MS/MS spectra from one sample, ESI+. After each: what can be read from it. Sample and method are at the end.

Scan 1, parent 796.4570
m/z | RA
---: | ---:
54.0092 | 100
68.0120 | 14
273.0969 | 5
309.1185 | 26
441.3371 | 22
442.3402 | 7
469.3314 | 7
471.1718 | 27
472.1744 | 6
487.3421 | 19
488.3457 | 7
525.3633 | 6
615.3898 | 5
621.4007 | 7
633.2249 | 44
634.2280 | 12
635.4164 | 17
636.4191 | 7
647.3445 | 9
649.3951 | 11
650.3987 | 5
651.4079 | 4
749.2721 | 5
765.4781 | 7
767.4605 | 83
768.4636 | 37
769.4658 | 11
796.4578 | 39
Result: Best ion formula, uncertain: C42H67O14+. The selected precursor is its M+1 isotope peak.

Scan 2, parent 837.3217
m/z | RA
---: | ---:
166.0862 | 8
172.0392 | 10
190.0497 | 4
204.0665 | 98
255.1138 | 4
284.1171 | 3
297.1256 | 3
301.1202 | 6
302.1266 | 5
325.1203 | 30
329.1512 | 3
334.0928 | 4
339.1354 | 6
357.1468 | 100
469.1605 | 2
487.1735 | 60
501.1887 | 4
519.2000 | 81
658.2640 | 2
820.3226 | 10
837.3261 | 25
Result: Likely formula C41H48N4O15 ([M+H]+, ion C41H49N4O15+).
Peak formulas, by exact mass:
  166.0862: C9H12NO2+
  172.0392: C10H6NO2+
  204.0665: C11H10NO3+
  255.1138: C15H15N2O2+
  301.1202: C16H17N2O4+
  325.1203: C18H17N2O4+
  339.1354: C19H19N2O4+
  357.1468: C19H21N2O5+
  487.1735: C24H27N2O9+
  837.3261: C41H49N4O15+ (precursor)

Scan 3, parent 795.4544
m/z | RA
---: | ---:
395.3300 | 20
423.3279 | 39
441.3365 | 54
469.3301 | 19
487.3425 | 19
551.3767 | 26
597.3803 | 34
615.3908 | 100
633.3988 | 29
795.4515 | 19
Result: Best ion formula, uncertain: C42H67O14+.
Peak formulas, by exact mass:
  395.3300: C28H43O+
  423.3279: C29H43O2+
  441.3365: C29H45O3+
  469.3301: C30H45O4+
  487.3425: C30H47O5+
  551.3767: C35H51O5+
  597.3803: C36H53O7+
  615.3908: C36H55O8+
  633.3988: C36H57O9+
  795.4515: C42H67O14+ (precursor)

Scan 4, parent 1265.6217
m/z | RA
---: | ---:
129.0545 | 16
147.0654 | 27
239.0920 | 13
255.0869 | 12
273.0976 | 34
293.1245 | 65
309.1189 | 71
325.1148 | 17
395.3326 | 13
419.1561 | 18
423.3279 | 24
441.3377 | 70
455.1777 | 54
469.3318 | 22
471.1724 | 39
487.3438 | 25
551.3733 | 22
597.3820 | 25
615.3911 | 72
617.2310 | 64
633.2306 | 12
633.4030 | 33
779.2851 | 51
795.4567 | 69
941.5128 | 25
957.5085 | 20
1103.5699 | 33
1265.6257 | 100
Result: Best ion formula, uncertain: C60H97O28+.
Peak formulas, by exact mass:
  129.0545: C6H9O3+
  147.0654: C6H11O4+
  239.0920: C12H15O5+
  255.0869: C12H15O6+
  273.0976: C12H17O7+
  293.1245: C12H21O8+
  309.1189: C12H21O9+
  325.1148: C12H21O10+
  395.3326: C28H43O+
  419.1561: C18H27O11+
  423.3279: C29H43O2+
  441.3377: C29H45O3+
  455.1777: C18H31O13+
  469.3318: C30H45O4+
  471.1724: C18H31O14+
  487.3438: C30H47O5+
  779.2851: C30H51O23+
  941.5128: C48H77O18+
  1265.6257: C60H97O28+ (precursor)
Chance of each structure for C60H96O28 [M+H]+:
  CC1OC(OC2C(CO)OC(OCC3OC(OC(=O)C45CCC(C)(C)CC4C4=CCC6C7(C)CCC(OC8OC(C(=O)O)C(O)C(O)C8OC8OC(CO)C(O)C(O)C8O)C(C)(C)C7CCC6(C)C4(C)CC5)C(O)C(O)C3O)C(O)C2O)C(O)C(O)C1O: 0.21
  CC1OC(OC2C(OC(=O)C34CCC(C)(C)CC3C3=CCC5C6(C)CCC(OC7OC(C(=O)O)C(O)C(O)C7OC7OC(CO)C(O)C(O)C7OC7OC(C)C(O)C(O)C7O)C(C)(CO)C6CCC5(C)C3(C)CC4)OC(CO)C(O)C2O)C(O)C(O)C1O: 0.13
  none of these: 0.66

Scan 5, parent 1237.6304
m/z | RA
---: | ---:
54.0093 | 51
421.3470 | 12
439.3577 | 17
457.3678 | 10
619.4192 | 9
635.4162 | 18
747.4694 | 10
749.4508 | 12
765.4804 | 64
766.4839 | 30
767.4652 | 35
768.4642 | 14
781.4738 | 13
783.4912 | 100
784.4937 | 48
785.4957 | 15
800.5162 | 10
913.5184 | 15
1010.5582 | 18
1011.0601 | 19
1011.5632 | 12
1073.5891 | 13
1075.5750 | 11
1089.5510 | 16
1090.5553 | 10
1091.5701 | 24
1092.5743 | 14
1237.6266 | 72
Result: Likely formula C59H96O27 ([M+H]+, ion C59H97O27+). This scan alone may not settle the call.
Peak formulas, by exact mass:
  421.3470: C30H45O+
  439.3577: C30H47O2+
  457.3678: C30H49O3+
  747.4694: C42H67O11+
  765.4804: C42H69O12+
  767.4652: C34H71O18+
  768.4642: C41H68O13+•
  781.4738: C42H69O13+
  783.4912: C42H71O13+
  913.5184: C47H77O17+
  1010.5582: C56H82O16+•
  1011.5632: C45H87O24+
  1073.5891: C54H89O21+
  1089.5510: C53H85O23+
  1090.5553: C53H86O23+•
  1091.5701: C53H87O23+
  1092.5743: C53H88O23+•
  1237.6266: C59H97O27+ (precursor)

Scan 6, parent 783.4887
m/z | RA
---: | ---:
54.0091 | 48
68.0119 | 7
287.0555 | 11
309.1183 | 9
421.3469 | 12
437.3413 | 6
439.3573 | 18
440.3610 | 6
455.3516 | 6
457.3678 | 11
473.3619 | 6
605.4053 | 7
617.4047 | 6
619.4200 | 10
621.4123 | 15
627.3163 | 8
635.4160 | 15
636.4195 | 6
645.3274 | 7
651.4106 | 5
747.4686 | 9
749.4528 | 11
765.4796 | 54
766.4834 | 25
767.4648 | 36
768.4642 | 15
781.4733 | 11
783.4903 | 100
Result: Likely formula C42H70O13 ([M+H]+, ion C42H71O13+). Likely class: Prenol lipids. This scan alone may not settle the call.
Peak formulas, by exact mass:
  287.0555: C15H11O6+
  309.1183: C12H21O9+
  421.3469: C30H45O+
  437.3413: C30H45O2+
  439.3573: C30H47O2+
  455.3516: C30H47O3+
  457.3678: C30H49O3+
  473.3619: C30H49O4+
  605.4053: C35H57O8+
  617.4047: C36H57O8+
  619.4200: C36H59O8+
  635.4160: C36H59O9+
  651.4106: C36H59O10+
  747.4686: C42H67O11+
  765.4796: C42H69O12+
  768.4642: C41H68O13+•
  783.4903: C42H71O13+ (precursor)
Chance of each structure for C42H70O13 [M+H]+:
  CC1OC(OC2CCC3(C)C(CCC4(C)C3CC=C3C5CC(C)(C)CC(O)C5(C)C(O)CC34C)C2(C)CO)C(OC2OC(CO)C(O)C(O)C2O)C(O)C1O: 0.05
  CC1OC(OC2CCC3(C)C(CCC4(C)C3CC=C3C5CC(C)(C)CCC5(CO)C(O)CC34C)C2(C)CO)C(O)C(OC2OC(CO)C(O)C(O)C2O)C1O: 0.05
  CC1OC(OC2CCC3(C)C(CCC4(C)C3C=CC3(O)C5CC(C)(C)CCC5(C)C(O)CC34C)C2(C)CO)C(O)C(OC2OC(CO)C(O)C(O)C2O)C1O: 0.04
  CC1OC(OC2C(OC3CCC4(C)C(CCC5(C)C4CC=C4C6CC(C)(C)CC(O)C6(CO)C(O)CC45C)C3(C)C)OC(CO)C(O)C2O)C(O)C(O)C1O: 0.03
  none of these: 0.83

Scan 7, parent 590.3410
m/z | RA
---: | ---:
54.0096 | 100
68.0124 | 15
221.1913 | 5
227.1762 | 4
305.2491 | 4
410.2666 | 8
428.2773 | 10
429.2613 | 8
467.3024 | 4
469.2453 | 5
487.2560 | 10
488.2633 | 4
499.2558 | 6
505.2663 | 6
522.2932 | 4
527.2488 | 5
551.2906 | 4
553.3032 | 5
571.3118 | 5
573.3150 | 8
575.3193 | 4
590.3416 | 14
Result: No formula scored well. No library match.

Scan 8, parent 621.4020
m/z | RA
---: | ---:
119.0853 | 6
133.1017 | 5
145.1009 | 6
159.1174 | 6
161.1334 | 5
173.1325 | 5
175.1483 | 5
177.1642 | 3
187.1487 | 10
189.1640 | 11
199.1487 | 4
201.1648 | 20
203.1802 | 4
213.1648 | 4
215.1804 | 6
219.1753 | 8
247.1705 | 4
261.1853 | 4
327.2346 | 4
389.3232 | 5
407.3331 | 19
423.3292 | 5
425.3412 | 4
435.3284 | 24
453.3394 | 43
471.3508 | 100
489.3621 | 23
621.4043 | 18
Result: Best ion formula, uncertain: C35H57O9+.

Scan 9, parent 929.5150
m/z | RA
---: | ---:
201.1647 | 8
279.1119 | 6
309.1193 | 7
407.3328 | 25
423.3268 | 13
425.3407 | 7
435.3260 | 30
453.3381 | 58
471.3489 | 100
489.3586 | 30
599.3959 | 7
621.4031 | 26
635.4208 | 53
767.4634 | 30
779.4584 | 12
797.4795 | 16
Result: [M+H]+ of C47H76O18; a weak lead is CC1OC(OC2C(OC(=O)C34CCC(C)(C)CC3C3=CCC5C6(C)CC(O)C(OC7OCC(O)C(O)C7O)C(C)(CO)C6CCC5(C)C3(C)CC4)OC(CO)C(O)C2O)C(O)C(O)C1O or something close to it.
Peak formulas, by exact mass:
  201.1647: C15H21+
  309.1193: C12H21O9+
  407.3328: C29H43O+
  423.3268: C29H43O2+
  425.3407: C29H45O2+
  435.3260: C30H43O2+
  453.3381: C30H45O3+
  471.3489: C30H47O4+
  489.3586: C30H49O5+
  599.3959: C36H55O7+
  621.4031: C35H57O9+
  779.4584: C42H67O13+
Chance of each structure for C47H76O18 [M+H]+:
  CC1OC(OC2C(OC(=O)C34CCC(C)(C)CC3C3=CCC5C6(C)CC(O)C(OC7OCC(O)C(O)C7O)C(C)(CO)C6CCC5(C)C3(C)CC4)OC(CO)C(O)C2O)C(O)C(O)C1O: 0.07
  Medicago-saponin P(2), CC1OC(OC2C(OC3CCC4(C)C(CCC5(C)C4CC=C4C6CC(C)(C)CCC6(C(=O)OC6OC(CO)C(O)C(O)C6O)C(O)CC45C)C3(C)CO)OCC(O)C2O)C(O)C(O)C1O: 0.06
  none of these: 0.87

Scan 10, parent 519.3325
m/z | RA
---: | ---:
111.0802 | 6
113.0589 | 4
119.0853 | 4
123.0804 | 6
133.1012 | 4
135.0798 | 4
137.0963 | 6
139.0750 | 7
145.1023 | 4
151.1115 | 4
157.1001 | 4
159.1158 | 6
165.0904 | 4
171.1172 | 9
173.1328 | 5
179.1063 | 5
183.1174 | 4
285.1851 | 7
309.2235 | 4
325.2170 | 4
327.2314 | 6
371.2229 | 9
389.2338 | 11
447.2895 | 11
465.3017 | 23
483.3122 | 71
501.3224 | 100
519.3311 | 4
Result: Tentatively Cucurbitacin F, CC(C)(O)C=CC(=O)C(C)(O)C1C(O)CC2(C)C3CC=C4C(CC(O)C(O)C4(C)C)C3(C)C(=O)CC12C (C30H46O7, [M+H]+). Likely class: Steroids and steroid derivatives.
Peak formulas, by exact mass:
  111.0802: C7H11O+
  119.0853: C9H11+
  123.0804: C8H11O+
  137.0963: C9H13O+
  139.0750: C8H11O2+
  145.1023: C11H13+
  171.1172: C13H15+
  173.1328: C13H17+
  179.1063: C11H15O2+
  183.1174: C14H15+
  285.1851: C19H25O2+
  309.2235: C22H29O+
  327.2314: C22H31O2+
  371.2229: C23H31O4+
  389.2338: C23H33O5+
  447.2895: C30H39O3+
  465.3017: C30H41O4+
  483.3122: C30H43O5+
  501.3224: C30H45O6+
  519.3311: C30H47O7+ (precursor)
Chance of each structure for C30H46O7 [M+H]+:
  Cucurbitacin F, CC(C)(O)C=CC(=O)C(C)(O)C1C(O)CC2(C)C3CC=C4C(CC(O)C(O)C4(C)C)C3(C)C(=O)CC12C: 0.64
  CC(C)(O)C=CC(=O)C(C)(O)C1C(O)CC2(C)C3CC=C4C(CCC(O)C4(C)C)C3(CO)C(=O)CC12C: 0.06
  none of these: 0.30

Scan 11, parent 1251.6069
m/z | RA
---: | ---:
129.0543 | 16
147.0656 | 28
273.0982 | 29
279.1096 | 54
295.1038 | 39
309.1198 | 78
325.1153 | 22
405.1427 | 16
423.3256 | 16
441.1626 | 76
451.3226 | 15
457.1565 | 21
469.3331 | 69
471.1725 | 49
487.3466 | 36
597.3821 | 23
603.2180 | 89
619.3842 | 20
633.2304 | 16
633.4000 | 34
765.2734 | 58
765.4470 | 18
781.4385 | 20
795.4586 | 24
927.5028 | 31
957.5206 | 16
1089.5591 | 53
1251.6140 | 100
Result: Mass differences fit C12H20O10 to 927.5028. No formula scored well. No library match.

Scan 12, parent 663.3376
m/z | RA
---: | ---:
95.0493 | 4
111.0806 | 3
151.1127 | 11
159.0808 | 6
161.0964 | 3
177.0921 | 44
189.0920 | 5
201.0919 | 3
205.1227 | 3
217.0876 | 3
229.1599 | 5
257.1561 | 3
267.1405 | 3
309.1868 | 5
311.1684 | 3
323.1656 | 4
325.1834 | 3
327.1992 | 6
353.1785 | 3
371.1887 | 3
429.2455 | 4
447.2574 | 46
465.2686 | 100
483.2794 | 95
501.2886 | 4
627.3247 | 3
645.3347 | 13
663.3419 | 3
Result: Best ion formula, uncertain: C35H51O12+.
Peak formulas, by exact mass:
  151.1127: C10H15O+
  159.0808: C11H11O+
  177.0921: C11H13O2+
  189.0920: C12H13O2+
  229.1599: C16H21O+
  309.1868: C21H25O2+
  465.2686: C22H41O10+
  483.2794: C22H43O11+
  663.3419: C35H51O12+ (precursor)

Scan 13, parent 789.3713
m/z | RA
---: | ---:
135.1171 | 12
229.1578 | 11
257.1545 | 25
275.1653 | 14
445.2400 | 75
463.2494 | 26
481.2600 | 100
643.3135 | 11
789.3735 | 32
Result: Mass differences fit C6H10O4 to 643.3135. Fragments with one fitting formula: 135.1171 C10H15+. No formula scored well. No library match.

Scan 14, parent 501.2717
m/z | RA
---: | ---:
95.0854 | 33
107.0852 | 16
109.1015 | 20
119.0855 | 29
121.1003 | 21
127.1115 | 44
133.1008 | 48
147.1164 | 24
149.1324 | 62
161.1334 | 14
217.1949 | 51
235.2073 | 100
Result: Ranked ion formulas (unconfirmed): C25H41O10+ (score 0.73, explains 94%). Assuming C25H41O10+: fragments: 235.2073 C16H27O+, 217.1949 C16H25+, 161.1334 C12H17+, 149.1324 C11H17+, 147.1164 C11H15+, 133.1008 C10H13+, 127.1115 C8H15O+, 119.0855 C9H11+, 109.1015 C8H13+, 107.0852 C8H11+, 95.0854 C7H11+. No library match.

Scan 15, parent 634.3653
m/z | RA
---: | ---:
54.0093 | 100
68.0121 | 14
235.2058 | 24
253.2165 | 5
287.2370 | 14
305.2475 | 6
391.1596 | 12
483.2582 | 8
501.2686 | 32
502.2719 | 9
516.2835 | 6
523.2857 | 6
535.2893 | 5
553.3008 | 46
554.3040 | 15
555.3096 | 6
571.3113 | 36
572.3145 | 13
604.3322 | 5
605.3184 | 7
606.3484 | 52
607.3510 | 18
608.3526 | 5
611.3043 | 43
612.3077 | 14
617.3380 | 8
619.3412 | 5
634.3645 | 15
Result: Ranked ion formulas (unconfirmed): C40H48N3O4+ (score 0.25, explains 73%). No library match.

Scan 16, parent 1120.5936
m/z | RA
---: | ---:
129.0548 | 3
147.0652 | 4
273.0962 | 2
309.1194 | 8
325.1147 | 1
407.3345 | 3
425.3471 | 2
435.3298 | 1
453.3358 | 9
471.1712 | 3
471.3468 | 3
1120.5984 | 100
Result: [M+NH4]+ of C54H86O23; a weak lead is CC1OC(OC2C(CO)OC(OCC3OC(OC(=O)C45CCC(C)(C)CC4C4=CCC6C7(C)CCC(OC8OC(CO)C(O)C(O)C8O)C(C)(C=O)C7CCC6(C)C4(C)CC5)C(O)C(O)C3O)C(O)C2O)C(O)C(O)C1O or something close to it.
Peak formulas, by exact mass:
  129.0548: C6H9O3+
  147.0652: C6H11O4+
  273.0962: C12H17O7+
  309.1194: C12H21O9+
  325.1147: C12H21O10+
  453.3358: C30H45O3+
  471.1712: C18H31O14+
  471.3468: C30H47O4+
  1120.5984: C54H90NO23+ (precursor)
Chance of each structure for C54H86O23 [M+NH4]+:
  CC1OC(OC2C(CO)OC(OCC3OC(OC(=O)C45CCC(C)(C)CC4C4=CCC6C7(C)CCC(OC8OC(CO)C(O)C(O)C8O)C(C)(C=O)C7CCC6(C)C4(C)CC5)C(O)C(O)C3O)C(O)C2O)C(O)C(O)C1O: 0.16
  none of these: 0.84

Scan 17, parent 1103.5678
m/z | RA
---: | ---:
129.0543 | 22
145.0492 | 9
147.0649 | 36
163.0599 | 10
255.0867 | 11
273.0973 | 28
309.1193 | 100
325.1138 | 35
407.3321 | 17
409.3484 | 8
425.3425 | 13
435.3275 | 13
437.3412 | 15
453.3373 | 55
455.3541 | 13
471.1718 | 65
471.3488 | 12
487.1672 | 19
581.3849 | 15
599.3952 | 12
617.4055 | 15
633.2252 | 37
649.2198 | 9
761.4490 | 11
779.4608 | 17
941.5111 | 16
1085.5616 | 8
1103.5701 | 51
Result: Likely formula C54H86O23 ([M+H]+, ion C54H87O23+). Likely class: Prenol lipids.
Peak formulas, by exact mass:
  129.0543: C6H9O3+
  145.0492: C6H9O4+
  147.0649: C6H11O4+
  163.0599: C6H11O5+
  255.0867: C12H15O6+
  273.0973: C12H17O7+
  309.1193: C12H21O9+
  325.1138: C12H21O10+
  407.3321: C29H43O+
  409.3484: C29H45O+
  425.3425: C29H45O2+
  435.3275: C30H43O2+
  437.3412: C30H45O2+
  453.3373: C30H45O3+
  455.3541: C30H47O3+
  471.1718: C18H31O14+
  471.3488: C30H47O4+
  487.1672: C18H31O15+
  617.4055: C36H57O8+
  633.2252: C24H41O19+
  649.2198: C24H41O20+
  761.4490: C42H65O12+
  779.4608: C42H67O13+
  941.5111: C48H77O18+
  1103.5701: C54H87O23+ (precursor)

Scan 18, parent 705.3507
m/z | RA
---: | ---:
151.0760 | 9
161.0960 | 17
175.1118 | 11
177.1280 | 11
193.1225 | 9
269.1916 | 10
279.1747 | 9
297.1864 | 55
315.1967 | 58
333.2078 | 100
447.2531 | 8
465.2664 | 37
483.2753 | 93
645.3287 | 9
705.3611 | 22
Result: Ranked ion formulas (unconfirmed): C37H53O13+ (score 0.75, explains 100%). The first would be C37H52O13 as [M+H]+. Assuming C37H53O13+: fragments: 645.3287 C35H49O11+, 483.2753 C29H39O6+, 465.2664 C29H37O5+, 447.2531 C29H35O4+, 333.2078 C20H29O4+, 315.1967 C20H27O3+, 297.1864 C20H25O2+, 279.1747 C20H23O+, 269.1916 C19H25O+, 193.1225 C12H17O2+, 177.1280 C12H17O+, 175.1118 C12H15O+, 161.0960 C11H13O+, 151.0760 C9H11O2+. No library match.

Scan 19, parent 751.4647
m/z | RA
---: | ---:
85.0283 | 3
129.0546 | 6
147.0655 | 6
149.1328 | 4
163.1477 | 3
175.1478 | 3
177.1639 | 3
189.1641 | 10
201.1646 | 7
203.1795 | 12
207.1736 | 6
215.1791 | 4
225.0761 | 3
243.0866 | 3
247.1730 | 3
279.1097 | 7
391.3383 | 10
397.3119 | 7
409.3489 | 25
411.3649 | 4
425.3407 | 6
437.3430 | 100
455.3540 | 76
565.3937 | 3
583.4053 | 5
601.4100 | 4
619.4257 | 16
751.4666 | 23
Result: [M+H]+ of C41H66O12; probably alpha-Hederin, CC1OC(OC2C(OC3CCC4(C)C(CCC5(C)C4CC=C4C6CC(C)(C)CCC6(C(=O)O)CCC45C)C3(C)CO)OCC(O)C2O)C(O)C(O)C1O or a near isomer. Likely class: Prenol lipids.
Peak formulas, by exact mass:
  129.0546: C6H9O3+
  147.0655: C6H11O4+
  189.1641: C14H21+
  201.1646: C15H21+
  203.1795: C15H23+
  215.1791: C16H23+
  391.3383: C29H43+
  397.3119: C27H41O2+
  409.3489: C29H45O+
  425.3407: C29H45O2+
  437.3430: C30H45O2+
  455.3540: C30H47O3+
  583.4053: C29H59O11+
  601.4100: C36H57O7+
  751.4666: C41H67O12+ (precursor)
